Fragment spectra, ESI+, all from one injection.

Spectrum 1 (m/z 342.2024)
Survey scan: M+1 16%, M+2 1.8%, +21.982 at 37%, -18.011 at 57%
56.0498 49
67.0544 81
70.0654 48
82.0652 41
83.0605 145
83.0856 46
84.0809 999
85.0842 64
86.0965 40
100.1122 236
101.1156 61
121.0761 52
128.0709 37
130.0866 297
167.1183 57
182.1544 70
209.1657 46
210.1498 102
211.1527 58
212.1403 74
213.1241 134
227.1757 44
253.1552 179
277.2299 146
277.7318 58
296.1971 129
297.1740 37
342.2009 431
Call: Mass differences fit CH2O2 to 296.1971. Tentative formulas, best first: C16H28N3O5+ 0.80. If right, neutral C16H27N3O5, [M+H]+. Under C16H28N3O5+: peaks explained: 296.1971 C15H26N3O3+, 253.1552 C13H21N2O3+, 227.1757 C12H23N2O2+, 213.1241 C10H17N2O3+, 212.1403 C10H18N3O2+, 210.1498 C12H20NO2+, 209.1657 C12H21N2O+, 182.1544 C11H20NO+, 167.1183 C9H15N2O+, 130.0866 C6H12NO2+, 121.0761 C7H9N2+, 100.1122 C6H14N+, 86.0965 C5H12N+, 84.0809 C5H10N+, 83.0856 C6H11+, 83.0605 C4H7N2+, 82.0652 C5H8N+, 70.0654 C4H8N+, 67.0544 C5H7+, 56.0498 C3H6N+. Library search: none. It comes off at 1241 s. Energy setting: 53.

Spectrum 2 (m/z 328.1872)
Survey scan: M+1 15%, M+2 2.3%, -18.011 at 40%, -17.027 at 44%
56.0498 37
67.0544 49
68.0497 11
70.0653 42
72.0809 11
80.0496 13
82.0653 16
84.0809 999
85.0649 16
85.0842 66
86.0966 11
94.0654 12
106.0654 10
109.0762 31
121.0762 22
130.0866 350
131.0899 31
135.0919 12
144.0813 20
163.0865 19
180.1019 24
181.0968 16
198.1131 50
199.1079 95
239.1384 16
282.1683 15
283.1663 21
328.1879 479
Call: Tentative composition C15H26N3O5+. It comes off at 1241 s. Energy setting: 53.
Assigned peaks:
328.1879: C15H26N3O5+ precursor
199.1079: C9H15N2O3+ (C6H11NO2 lost)
198.1131: C10H16NO3+ (C5H10N2O2 lost)
130.0866: C6H12NO2+ (C9H14N2O3 lost)
84.0809: C5H10N+
70.0653: C4H8N+
67.0544: C5H7+

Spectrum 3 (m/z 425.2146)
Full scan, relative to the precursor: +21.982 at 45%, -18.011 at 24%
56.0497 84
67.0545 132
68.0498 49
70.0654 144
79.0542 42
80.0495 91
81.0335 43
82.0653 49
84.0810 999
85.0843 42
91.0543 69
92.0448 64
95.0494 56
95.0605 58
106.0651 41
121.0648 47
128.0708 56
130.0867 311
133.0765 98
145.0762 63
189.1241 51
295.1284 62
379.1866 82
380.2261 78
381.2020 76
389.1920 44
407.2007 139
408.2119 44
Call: Low-mass fragments fit 145.0762 C9H9N2+, 133.0765 C8H9N2+, 130.0867 C6H12NO2+, 128.0708 C6H10NO2+, 95.0605 C5H7N2+, 95.0494 C6H7O+, 91.0543 C7H7+, 84.0810 C5H10N+, 80.0495 C5H6N+, 70.0654 C4H8N+, 67.0545 C5H7+, 56.0497 C3H6N+. Tentative formulas, best first: C18H29N6O6+ 0.25; C17H33N2O10+ 0.16. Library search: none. It comes off at 1242 s. Energy setting: 53.

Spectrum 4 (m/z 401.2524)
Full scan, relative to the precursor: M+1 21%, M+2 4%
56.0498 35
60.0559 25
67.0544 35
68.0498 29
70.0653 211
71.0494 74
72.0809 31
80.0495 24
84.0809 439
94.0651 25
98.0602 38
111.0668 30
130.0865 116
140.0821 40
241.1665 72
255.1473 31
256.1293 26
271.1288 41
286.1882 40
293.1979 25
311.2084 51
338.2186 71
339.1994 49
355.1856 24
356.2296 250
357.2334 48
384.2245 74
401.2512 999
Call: Low-mass fragments fit 140.0821 C6H10N3O+, 130.0865 C6H12NO2+, 111.0668 C4H7N4+, 98.0602 C5H8NO+, 94.0651 C6H8N+, 84.0809 C5H10N+, 80.0495 C5H6N+, 72.0809 C4H10N+, 71.0494 C4H7O+, 70.0653 C4H8N+, 68.0498 C4H6N+, 67.0544 C5H7+, 56.0498 C3H6N+. Tentative formulas, best first: C17H33N6O5+ 0.43. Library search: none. It comes off at 1242 s. Energy setting: 53.

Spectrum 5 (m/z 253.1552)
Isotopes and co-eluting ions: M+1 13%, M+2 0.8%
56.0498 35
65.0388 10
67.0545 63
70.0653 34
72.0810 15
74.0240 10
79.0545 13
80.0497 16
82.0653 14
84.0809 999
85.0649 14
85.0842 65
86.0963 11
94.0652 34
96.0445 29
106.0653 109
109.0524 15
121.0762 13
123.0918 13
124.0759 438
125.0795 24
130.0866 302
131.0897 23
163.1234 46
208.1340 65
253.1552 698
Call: Tentative composition C13H21N2O3+. Class: Carboxylic acids and derivatives. It comes off at 1244 s. Energy setting: 53.
Assigned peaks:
253.1552: C13H21N2O3+ precursor
208.1340: C12H18NO2+ (CH3NO lost)
163.1234: C10H15N2+ (C3H6O3 lost)
130.0866: C6H12NO2+ (C7H9NO lost)
124.0759: C7H10NO+ (C6H11NO2 lost)
106.0653: C7H8N+ (C6H13NO3 lost)
84.0809: C5H10N+ (C8H11NO3 lost)
67.0545: C5H7+ (C8H14N2O3 lost)
Candidates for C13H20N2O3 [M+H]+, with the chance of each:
0.07 NC(CCCC[n+]1cccc(CCO)c1)C(=O)[O-] (in silico)
0.03 Cc1cc(=O)cc(C)n1CCCCC(N)C(=O)O (in silico)
0.90 not listed

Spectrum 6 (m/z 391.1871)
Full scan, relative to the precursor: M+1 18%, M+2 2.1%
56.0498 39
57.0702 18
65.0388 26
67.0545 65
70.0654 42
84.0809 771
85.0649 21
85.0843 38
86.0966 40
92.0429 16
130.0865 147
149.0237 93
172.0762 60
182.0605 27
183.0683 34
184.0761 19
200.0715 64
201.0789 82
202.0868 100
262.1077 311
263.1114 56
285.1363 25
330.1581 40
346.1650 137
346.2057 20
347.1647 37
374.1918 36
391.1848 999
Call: Tentative composition C20H27N2O6+. This spectrum alone may not be enough to confirm it. It comes off at 1245 s. Energy setting: 53.
Assigned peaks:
391.1848: C20H27N2O6+ precursor
346.1650: C19H24NO5+ (CH3NO lost)
262.1077: C14H16NO4+ (C6H11NO2 lost)
202.0868: C12H12NO2+ (C8H15NO4 lost)
201.0789: C12H11NO2+•
200.0715: C12H10NO2+ (C8H17NO4 lost)
172.0762: C11H10NO+
149.0237: C8H5O3+
130.0865: C6H12NO2+
86.0966: C5H12N+
84.0809: C5H10N+
70.0654: C4H8N+
67.0545: C5H7+
56.0498: C3H6N+

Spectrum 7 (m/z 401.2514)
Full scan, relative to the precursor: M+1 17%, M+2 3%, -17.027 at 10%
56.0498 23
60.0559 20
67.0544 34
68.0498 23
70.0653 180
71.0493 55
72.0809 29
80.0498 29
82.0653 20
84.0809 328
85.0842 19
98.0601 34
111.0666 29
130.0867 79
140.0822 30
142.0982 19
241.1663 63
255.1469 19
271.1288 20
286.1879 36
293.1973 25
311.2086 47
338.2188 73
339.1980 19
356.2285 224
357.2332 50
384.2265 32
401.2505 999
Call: Tentative formulas, best first: C17H33N6O5+ 0.70. If right, neutral C17H32N6O5, [M+H]+. Under C17H33N6O5+: assigned ions: 338.2188 C16H28N5O3+, 311.2086 C15H27N4O3+, 293.1973 C15H25N4O2+, 286.1879 C12H24N5O3+, 271.1288 C12H19N2O5+, 241.1663 C11H21N4O2+, 142.0982 C6H12N3O+, 140.0822 C6H10N3O+, 130.0867 C6H12NO2+, 111.0666 C4H7N4+, 98.0601 C5H8NO+, 84.0809 C5H10N+, 82.0653 C5H8N+, 80.0498 C5H6N+, 72.0809 C4H10N+, 71.0493 C4H7O+, 70.0653 C4H8N+, 68.0498 C4H6N+, 67.0544 C5H7+, 56.0498 C3H6N+. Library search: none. It comes off at 1245 s. Energy setting: 53.

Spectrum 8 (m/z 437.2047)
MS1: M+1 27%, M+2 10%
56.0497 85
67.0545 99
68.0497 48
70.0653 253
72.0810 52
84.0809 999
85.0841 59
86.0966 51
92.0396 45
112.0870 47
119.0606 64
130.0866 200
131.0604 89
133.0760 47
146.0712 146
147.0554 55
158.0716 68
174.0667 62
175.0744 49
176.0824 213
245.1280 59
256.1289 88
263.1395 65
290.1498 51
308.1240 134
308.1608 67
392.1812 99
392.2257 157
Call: Low-mass fragments fit 158.0716 C9H8N3+, 146.0712 C8H8N3+, 131.0604 C8H7N2+, 130.0866 C6H12NO2+, 119.0606 C7H7N2+, 86.0966 C5H12N+, 84.0809 C5H10N+, 72.0810 C4H10N+, 70.0653 C4H8N+, 67.0545 C5H7+, 56.0497 C3H6N+. Tentative formulas, best first: C20H29N4O7+ 0.19. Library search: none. It comes off at 1245 s. Energy setting: 53.

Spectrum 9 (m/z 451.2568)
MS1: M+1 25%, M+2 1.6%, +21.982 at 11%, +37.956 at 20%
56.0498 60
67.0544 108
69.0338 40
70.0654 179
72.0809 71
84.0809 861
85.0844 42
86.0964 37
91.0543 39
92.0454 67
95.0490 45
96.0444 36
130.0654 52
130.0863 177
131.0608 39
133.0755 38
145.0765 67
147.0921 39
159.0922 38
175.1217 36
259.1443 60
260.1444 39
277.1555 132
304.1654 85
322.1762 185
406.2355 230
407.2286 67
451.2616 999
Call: Mass differences fit CH3NO to 406.2355. Low-mass fragments fit 145.0765 C9H9N2+, 130.0863 C6H12NO2+, 130.0654 C9H8N+, 95.0490 C6H7O+, 84.0809 C5H10N+, 72.0809 C4H10N+, 70.0654 C4H8N+, 67.0544 C5H7+, 56.0498 C3H6N+. No confident formula. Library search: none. It comes off at 1245 s. Energy setting: 53.

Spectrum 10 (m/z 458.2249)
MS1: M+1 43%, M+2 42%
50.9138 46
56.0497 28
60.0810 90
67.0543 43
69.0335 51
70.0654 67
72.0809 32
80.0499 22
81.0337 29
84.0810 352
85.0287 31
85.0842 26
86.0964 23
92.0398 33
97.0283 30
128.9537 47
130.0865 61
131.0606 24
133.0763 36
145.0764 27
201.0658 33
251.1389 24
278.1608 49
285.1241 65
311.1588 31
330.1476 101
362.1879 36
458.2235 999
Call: Mass differences fit C6H12O6 to 278.1608. Low-mass fragments fit 145.0764 C9H9N2+, 133.0763 C8H9N2+, 131.0606 C8H7N2+, 130.0865 C6H12NO2+, 97.0283 C5H5O2+, 86.0964 C5H12N+, 85.0287 C4H5O2+, 84.0810 C5H10N+, 81.0337 C5H5O+, 80.0499 C5H6N+, 72.0809 C4H10N+, 70.0654 C4H8N+, 69.0335 C4H5O+, 67.0543 C5H7+, 60.0810 C3H10N+, 56.0497 C3H6N+. No confident formula. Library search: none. It comes off at 1246 s. Energy setting: 53.

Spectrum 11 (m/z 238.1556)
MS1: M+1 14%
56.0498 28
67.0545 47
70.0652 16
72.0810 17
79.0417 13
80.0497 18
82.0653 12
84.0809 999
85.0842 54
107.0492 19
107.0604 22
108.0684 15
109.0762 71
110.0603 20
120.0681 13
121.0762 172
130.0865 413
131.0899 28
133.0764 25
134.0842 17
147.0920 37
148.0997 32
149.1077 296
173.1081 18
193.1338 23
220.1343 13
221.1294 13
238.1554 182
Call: [M+H]+ of C12H19N3O2; best candidate, uncertain: 2-amino-6-(pyridin-2-ylmethylamino)hexanoic acid, NC(CCCCNCc1ccccn1)C(=O)O. Class: Carboxylic acids and derivatives. It comes off at 1248 s. Energy setting: 53.
Assigned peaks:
238.1554: C12H20N3O2+ precursor
149.1077: C9H13N2+ (C3H7NO2 lost)
130.0865: C6H12NO2+ (C6H8N2 lost)
121.0762: C7H9N2+ (C5H11NO2 lost)
109.0762: C6H9N2+ (C6H11NO2 lost)
84.0809: C5H10N+ (C7H10N2O2 lost)
67.0545: C5H7+ (C7H13N3O2 lost)
Candidates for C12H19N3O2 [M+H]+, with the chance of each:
0.65 2-amino-6-(pyridin-2-ylmethylamino)hexanoic acid, NC(CCCCNCc1ccccn1)C(=O)O
0.35 not listed

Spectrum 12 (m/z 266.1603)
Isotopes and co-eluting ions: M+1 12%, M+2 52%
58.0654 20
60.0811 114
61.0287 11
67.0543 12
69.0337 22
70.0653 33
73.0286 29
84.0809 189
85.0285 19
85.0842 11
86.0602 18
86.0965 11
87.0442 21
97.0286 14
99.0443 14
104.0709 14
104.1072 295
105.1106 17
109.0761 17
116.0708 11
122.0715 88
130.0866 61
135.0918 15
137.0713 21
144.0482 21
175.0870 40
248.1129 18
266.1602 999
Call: Tentative composition C11H24NO6+. This spectrum alone may not be enough to confirm it. It comes off at 1248 s. Energy setting: 53.
Assigned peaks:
266.1602: C11H24NO6+ precursor
130.0866: C6H12NO2+ (C5H12O4 lost)
104.1072: C5H14NO+ (C6H10O5 lost)
104.0709: C4H10NO2+ (C7H14O4 lost)
99.0443: C5H7O2+ (C6H17NO4 lost)
97.0286: C5H5O2+ (C6H19NO4 lost)
87.0442: C4H7O2+ (C7H17NO4 lost)
86.0602: C4H8NO+ (C7H16O5 lost)
85.0285: C4H5O2+ (C7H19NO4 lost)
84.0809: C5H10N+ (C6H14O6 lost)
73.0286: C3H5O2+ (C8H19NO4 lost)
70.0653: C4H8N+ (C7H16O6 lost)
69.0337: C4H5O+ (C7H19NO5 lost)
60.0811: C3H10N+
58.0654: C3H8N+
Candidates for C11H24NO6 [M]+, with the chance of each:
0.30 C[N+](C)(C)CCOC1OC(CO)C(O)C(O)C1O
0.03 C[N+](C)(C)CCOCC1OC(O)C(O)C(O)C1O
0.67 not listed

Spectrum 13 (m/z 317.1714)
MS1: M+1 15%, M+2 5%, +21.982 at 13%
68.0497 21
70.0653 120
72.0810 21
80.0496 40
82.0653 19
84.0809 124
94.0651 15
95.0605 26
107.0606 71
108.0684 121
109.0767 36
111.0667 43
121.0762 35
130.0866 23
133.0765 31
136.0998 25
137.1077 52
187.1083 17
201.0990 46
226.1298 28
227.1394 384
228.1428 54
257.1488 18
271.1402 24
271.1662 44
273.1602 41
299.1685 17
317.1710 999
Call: Tentative composition C14H25N2O6+. It comes off at 1249 s. Energy setting: 53.
Assigned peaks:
317.1710: C14H25N2O6+ precursor
271.1662: C13H23N2O4+ (CH2O2 lost)
227.1394: C11H19N2O3+ (C3H6O3 lost)
226.1298: C8H20NO6+ (C6H5N lost)
187.1083: C8H15N2O3+ (C6H10O3 lost)
137.1077: C8H13N2+ (C6H12O6 lost)
133.0765: C8H9N2+ (C6H16O6 lost)
130.0866: C6H12NO2+ (C8H13NO4 lost)
121.0762: C7H9N2+ (C7H16O6 lost)
109.0767: C6H9N2+
108.0684: C6H8N2+•
107.0606: C6H7N2+
95.0605: C5H7N2+
84.0809: C5H10N+
82.0653: C5H8N+
80.0496: C5H6N+
72.0810: C4H10N+
70.0653: C4H8N+
68.0497: C4H6N+

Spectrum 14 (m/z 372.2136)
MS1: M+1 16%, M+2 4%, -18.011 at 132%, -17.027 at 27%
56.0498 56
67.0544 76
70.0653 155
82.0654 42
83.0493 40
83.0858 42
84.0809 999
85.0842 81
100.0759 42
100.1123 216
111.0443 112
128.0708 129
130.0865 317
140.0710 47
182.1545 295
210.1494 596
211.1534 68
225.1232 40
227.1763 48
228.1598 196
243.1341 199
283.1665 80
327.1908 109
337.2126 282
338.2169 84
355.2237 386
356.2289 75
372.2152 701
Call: Tentative composition C17H30N3O6+. This ion alone may not settle the call. It comes off at 1249 s. Energy setting: 53.
Assigned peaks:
372.2152: C17H30N3O6+ precursor
283.1665: C14H23N2O4+ (C3H7NO2 lost)
243.1341: C11H19N2O4+ (C6H11NO2 lost)
228.1598: C12H22NO3+ (C5H8N2O3 lost)
227.1763: C12H23N2O2+ (C5H7NO4 lost)
210.1494: C12H20NO2+ (C5H10N2O4 lost)
182.1545: C11H20NO+ (C6H10N2O5 lost)
140.0710: C7H10NO2+
130.0865: C6H12NO2+
128.0708: C6H10NO2+
111.0443: C6H7O2+
100.1123: C6H14N+
100.0759: C5H10NO+
84.0809: C5H10N+
83.0858: C6H11+
83.0493: C5H7O+
82.0654: C5H8N+
70.0653: C4H8N+
67.0544: C5H7+
56.0498: C3H6N+

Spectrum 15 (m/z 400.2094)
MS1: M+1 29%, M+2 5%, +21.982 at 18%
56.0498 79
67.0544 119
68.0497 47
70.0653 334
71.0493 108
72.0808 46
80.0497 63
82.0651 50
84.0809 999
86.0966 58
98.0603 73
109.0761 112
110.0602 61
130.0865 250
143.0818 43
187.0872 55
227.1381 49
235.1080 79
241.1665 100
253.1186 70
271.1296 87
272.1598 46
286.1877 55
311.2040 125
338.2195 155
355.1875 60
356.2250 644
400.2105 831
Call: Low-mass fragments fit 130.0865 C6H12NO2+, 110.0602 C6H8NO+, 109.0761 C6H9N2+, 98.0603 C5H8NO+, 86.0966 C5H12N+, 84.0809 C5H10N+, 80.0497 C5H6N+, 71.0493 C4H7O+, 70.0653 C4H8N+, 67.0544 C5H7+, 56.0498 C3H6N+. No confident formula. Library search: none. It comes off at 1249 s. Energy setting: 53.

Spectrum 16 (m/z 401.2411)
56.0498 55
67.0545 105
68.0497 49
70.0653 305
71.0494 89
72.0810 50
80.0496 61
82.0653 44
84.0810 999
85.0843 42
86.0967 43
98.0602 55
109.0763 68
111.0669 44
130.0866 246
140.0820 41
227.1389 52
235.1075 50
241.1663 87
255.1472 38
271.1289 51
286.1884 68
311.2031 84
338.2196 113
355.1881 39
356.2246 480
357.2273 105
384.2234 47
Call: Low-mass fragments fit 130.0866 C6H12NO2+, 109.0763 C6H9N2+, 98.0602 C5H8NO+, 84.0810 C5H10N+, 80.0496 C5H6N+, 72.0810 C4H10N+, 71.0494 C4H7O+, 70.0653 C4H8N+, 67.0545 C5H7+, 56.0498 C3H6N+. No confident formula. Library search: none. The spectrum may be mixed. It comes off at 1249 s. Energy setting: 53.

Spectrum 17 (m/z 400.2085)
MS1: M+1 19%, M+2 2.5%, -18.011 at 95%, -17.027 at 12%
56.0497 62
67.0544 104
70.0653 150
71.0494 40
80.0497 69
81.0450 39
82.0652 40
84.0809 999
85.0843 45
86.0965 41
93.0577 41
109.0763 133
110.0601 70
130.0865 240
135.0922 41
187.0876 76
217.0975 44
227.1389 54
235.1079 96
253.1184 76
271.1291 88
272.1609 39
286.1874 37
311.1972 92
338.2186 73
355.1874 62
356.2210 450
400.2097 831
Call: Low-mass fragments fit 130.0865 C6H12NO2+, 110.0601 C6H8NO+, 109.0763 C6H9N2+, 84.0809 C5H10N+, 80.0497 C5H6N+, 70.0653 C4H8N+, 67.0544 C5H7+, 56.0497 C3H6N+. No confident formula. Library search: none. It comes off at 1252 s. Energy setting: 53.

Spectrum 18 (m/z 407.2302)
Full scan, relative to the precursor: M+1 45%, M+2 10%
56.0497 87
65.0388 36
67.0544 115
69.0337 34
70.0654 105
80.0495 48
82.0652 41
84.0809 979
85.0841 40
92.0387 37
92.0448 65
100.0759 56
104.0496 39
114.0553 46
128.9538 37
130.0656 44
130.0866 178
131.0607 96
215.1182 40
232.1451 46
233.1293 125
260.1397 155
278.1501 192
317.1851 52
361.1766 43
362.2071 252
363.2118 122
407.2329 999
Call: Low-mass fragments fit 131.0607 C8H7N2+, 130.0866 C6H12NO2+, 100.0759 C5H10NO+, 84.0809 C5H10N+, 70.0654 C4H8N+, 67.0544 C5H7+, 56.0497 C3H6N+. Tentative formulas, best first: C20H31N4O5+ 0.38. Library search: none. It comes off at 1253 s. Energy setting: 53.

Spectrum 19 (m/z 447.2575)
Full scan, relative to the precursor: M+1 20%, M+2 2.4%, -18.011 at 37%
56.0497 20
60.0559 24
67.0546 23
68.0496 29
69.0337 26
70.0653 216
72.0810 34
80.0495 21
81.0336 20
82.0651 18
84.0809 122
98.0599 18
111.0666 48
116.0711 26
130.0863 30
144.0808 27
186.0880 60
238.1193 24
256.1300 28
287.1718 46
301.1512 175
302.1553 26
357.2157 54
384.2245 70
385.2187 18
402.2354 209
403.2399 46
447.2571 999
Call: Mass differences fit CH3NO to 402.2354. Low-mass fragments fit 144.0808 C10H10N+, 130.0863 C6H12NO2+, 116.0711 C5H10NO2+, 111.0666 C4H7N4+, 98.0599 C5H8NO+, 84.0809 C5H10N+, 82.0651 C5H8N+, 81.0336 C5H5O+, 80.0495 C5H6N+, 72.0810 C4H10N+, 70.0653 C4H8N+, 69.0337 C4H5O+, 68.0496 C4H6N+, 67.0546 C5H7+, 56.0497 C3H6N+. Tentative formulas, best first: C18H35N6O7+ 0.39. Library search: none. It comes off at 1253 s. Energy setting: 53.

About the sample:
Study organism: Mus musculus
Acquired on: Thermo Q Exactive Orbitrap
Sample: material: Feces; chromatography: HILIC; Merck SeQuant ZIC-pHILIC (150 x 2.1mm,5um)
Study: Human to mouse microbiota transfer model demonstrates disease-modifying effects of the short-chain fatty acid biotherapy modified microbiota
